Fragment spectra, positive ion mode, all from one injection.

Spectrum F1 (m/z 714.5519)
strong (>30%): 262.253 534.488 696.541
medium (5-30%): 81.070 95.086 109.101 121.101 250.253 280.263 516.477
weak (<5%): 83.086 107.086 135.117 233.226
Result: Likely formula C40H75NO9 ([M+H]+, ion C40H76NO9+). Elutes at 21.1 min.
Assigned peaks: 81.070 C6H9+ | 95.086 C7H11+ | 107.086 C8H11+ | 109.101 C8H13+ | 121.101 C9H13+ | 135.117 C10H15+ | 250.253 C17H32N+ | 262.253 C18H32N+ | 280.263 C18H34NO+ | 516.477 C34H62NO2+ | 534.488 C34H64NO3+ | 696.541 C40H74NO8+ loss of H2O

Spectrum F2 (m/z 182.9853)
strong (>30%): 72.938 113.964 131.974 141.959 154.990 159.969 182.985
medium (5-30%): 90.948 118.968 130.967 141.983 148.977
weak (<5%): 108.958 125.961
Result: Reads as inorganic or metal-containing ion. Elutes at 21.1 min.

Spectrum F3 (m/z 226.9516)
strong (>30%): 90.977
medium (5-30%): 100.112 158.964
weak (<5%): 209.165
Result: Reads as inorganic or metal-containing ion. Elutes at 21.8 min.

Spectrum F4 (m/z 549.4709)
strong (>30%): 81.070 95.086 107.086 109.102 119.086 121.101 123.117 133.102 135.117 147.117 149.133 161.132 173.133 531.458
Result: Formula candidates: C31H65O7+ 0.65. Top candidate: [M+H]+ of C31H64O7. Assuming C31H65O7+: fragment formulas: 173.133 C13H17+, 161.132 C12H17+, 149.133 C11H17+, 147.117 C11H15+, 135.117 C10H15+, 133.102 C10H13+, 123.117 C9H15+, 121.101 C9H13+, 119.086 C9H11+, 109.102 C8H13+, 107.086 C8H11+, 95.086 C7H11+, 81.070 C6H9+. Elutes at 21.4 min.

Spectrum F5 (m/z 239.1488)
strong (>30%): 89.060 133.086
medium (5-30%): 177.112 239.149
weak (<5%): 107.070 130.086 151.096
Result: [M+H]+ of C10H22O6, probably pentaethylene glycol, OCCOCCOCCOCCOCCO. Likely class: Organooxygen compounds. Elutes at 21.3 min.
Assigned peaks: 89.060 C4H9O2+ | 133.086 C6H13O3+ | 151.096 C6H15O4+ loss of C4H8O2 | 177.112 C8H17O4+ loss of C2H6O2 | 239.149 C10H23O6+ precursor
Ranked candidates for C10H22O6 [M+H]+: 0.90 pentaethylene glycol, OCCOCCOCCOCCOCCO | 0.10 something else

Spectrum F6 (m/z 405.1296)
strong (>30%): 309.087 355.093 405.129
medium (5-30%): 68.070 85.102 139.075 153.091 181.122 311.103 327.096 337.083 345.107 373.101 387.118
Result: Neutral losses: H2O to 387.118. By mass alone: 153.091 C9H13O2+, 85.102 C6H13+. Elutes at 21.6 min.

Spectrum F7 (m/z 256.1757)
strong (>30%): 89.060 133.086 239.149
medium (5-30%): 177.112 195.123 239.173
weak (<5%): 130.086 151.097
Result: Tentatively pentaethylene glycol, OCCOCCOCCOCCOCCO (C10H22O6, [M+NH4]+). Likely class: Organooxygen compounds. Elutes at 21.3 min.
Assigned peaks: 89.060 C4H9O2+ | 133.086 C6H13O3+ | 151.097 C6H15O4+ | 177.112 C8H17O4+ loss of C2H9NO2 | 195.123 C8H19O5+ loss of C2H7NO | 239.149 C10H23O6+ loss of NH3
Ranked candidates for C10H22O6 [M+NH4]+: 0.51 pentaethylene glycol, OCCOCCOCCOCCOCCO | 0.49 something else

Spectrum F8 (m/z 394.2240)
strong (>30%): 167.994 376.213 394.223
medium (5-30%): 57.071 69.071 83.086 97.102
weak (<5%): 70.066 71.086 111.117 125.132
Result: Neutral losses: H2O to 376.213. By mass alone: 97.102 C7H13+, 83.086 C6H11+. Elutes at 21.4 min.

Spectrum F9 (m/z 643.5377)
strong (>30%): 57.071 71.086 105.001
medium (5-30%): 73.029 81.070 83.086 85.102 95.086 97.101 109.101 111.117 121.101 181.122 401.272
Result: By mass alone: 121.101 C9H13+, 111.117 C8H15+, 109.101 C8H13+, 97.101 C7H13+, 95.086 C7H11+, 85.102 C6H13+, 83.086 C6H11+, 81.070 C6H9+, 73.029 C3H5O2+. Elutes at 21.4 min.

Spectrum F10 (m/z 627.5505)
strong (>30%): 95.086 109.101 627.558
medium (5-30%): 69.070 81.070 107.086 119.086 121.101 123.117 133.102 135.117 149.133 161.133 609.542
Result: By mass alone: 161.133 C12H17+, 149.133 C11H17+, 135.117 C10H15+, 133.102 C10H13+, 123.117 C9H15+, 121.101 C9H13+, 119.086 C9H11+, 109.101 C8H13+, 107.086 C8H11+, 95.086 C7H11+. Elutes at 21.5 min.

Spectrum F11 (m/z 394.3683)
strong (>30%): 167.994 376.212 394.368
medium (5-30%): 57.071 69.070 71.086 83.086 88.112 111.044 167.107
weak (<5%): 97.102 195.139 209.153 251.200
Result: By mass alone: 167.107 C10H15O2+, 111.044 C6H7O2+, 88.112 C5H14N+, 83.086 C6H11+. Elutes at 21.3 min.

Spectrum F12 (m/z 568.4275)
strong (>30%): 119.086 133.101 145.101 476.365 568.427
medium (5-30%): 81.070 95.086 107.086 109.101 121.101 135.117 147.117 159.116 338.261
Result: By mass alone: 159.116 C12H15+, 147.117 C11H15+, 145.101 C11H13+, 135.117 C10H15+, 133.101 C10H13+, 121.101 C9H13+, 119.086 C9H11+, 109.101 C8H13+, 107.086 C8H11+, 95.086 C7H11+. Elutes at 21.4 min.

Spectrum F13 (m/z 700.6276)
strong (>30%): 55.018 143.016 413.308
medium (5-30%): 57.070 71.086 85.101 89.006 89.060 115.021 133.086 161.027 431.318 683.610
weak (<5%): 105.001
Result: By mass alone: 133.086 C6H13O3+, 89.060 C4H9O2+, 85.101 C6H13+. Elutes at 21.4 min.

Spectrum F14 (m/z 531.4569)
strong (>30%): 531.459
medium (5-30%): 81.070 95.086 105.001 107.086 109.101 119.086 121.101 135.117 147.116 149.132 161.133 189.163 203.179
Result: By mass alone: 161.133 C12H17+, 149.132 C11H17+, 135.117 C10H15+, 121.101 C9H13+, 119.086 C9H11+, 109.101 C8H13+, 107.086 C8H11+, 95.086 C7H11+. Elutes at 21.4 min.

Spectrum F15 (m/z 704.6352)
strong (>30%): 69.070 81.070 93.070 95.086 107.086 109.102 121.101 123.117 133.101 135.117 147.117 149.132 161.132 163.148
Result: Likely formula C48H78O2 ([M+NH4]+, ion C48H82NO2+). Elutes at 21.2 min.
Assigned peaks: 69.070 C5H9+ | 81.070 C6H9+ | 93.070 C7H9+ | 95.086 C7H11+ | 107.086 C8H11+ | 109.102 C8H13+ | 121.101 C9H13+ | 123.117 C9H15+ | 133.101 C10H13+ | 135.117 C10H15+ | 147.117 C11H15+ | 149.132 C11H17+ | 161.132 C12H17+ | 163.148 C12H19+
Ranked candidates for C48H78O2 [M+NH4]+: 0.18 CCC=CCC=CCC=CCCCCCCCC(=O)OC1CCC23CC24CCC2(C)C(C(C)CCC=C(C)C)CCC2(C)C4CCC3C1(C)C | 0.11 C=C(C)C1CCC2(C)CCC3(C)C(CCC4C5(C)CCC(OC(=O)CCCCCCCC=CCC=CCC=CCC)C(C)(C)C5CCC43C)C12 | 0.08 CCC=CCC=CCC=CCCCCCCCC(=O)OC1CCC2(C)C3=C(CCC2C1(C)C)C1(C)CCC(C(C)CCC=C(C)C)C1(C)CC3 | 0.63 something else

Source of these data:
Species: Solanum
Instrument: Q Exactive Plus
Preparation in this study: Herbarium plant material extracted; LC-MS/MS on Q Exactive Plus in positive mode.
Method: positive mode, Q Exactive Plus
Material: herbarium plant specimen
Title: RFA Herbarium Solanum samples 2018
Keywords: Solanum, Herbarium
Accession: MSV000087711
